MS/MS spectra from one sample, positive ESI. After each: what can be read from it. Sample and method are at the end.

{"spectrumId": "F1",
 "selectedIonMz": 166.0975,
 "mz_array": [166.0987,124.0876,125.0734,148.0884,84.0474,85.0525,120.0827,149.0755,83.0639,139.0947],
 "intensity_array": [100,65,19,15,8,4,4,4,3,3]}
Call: Mass differences fit C2H2O to 124.0876. Tentative formulas, best first: C8H12N3O+, score 0.29. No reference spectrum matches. Eluted at 9.1 min.

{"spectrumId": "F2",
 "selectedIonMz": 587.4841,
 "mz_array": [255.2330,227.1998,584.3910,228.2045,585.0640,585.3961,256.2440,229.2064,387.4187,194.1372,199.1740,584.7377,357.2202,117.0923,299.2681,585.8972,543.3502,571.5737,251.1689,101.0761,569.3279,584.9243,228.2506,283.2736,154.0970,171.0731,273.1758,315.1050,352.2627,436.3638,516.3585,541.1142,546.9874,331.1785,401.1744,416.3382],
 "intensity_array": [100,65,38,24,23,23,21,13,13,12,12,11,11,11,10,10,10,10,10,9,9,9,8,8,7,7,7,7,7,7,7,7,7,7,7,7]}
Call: Best ion formula, uncertain: C34H67O7+. A better scan would help confirm this. Eluted at 9.7 min.

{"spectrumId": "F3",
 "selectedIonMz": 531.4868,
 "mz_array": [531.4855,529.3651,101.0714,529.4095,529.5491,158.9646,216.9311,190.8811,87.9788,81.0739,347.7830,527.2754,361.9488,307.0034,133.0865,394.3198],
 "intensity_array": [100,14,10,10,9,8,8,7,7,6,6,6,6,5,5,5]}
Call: Best ion formula, uncertain: C32H64N2NaO2+. This ion alone may not settle the call. Eluted at 9.8 min.

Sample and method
Organism or sample type: Homo sapiens
MS platform: maXis
Preparation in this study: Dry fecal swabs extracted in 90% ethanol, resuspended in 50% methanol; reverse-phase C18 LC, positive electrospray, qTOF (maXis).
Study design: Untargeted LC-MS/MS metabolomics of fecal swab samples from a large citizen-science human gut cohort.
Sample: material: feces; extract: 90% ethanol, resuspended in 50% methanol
Data set: AmericanGut3K dataset
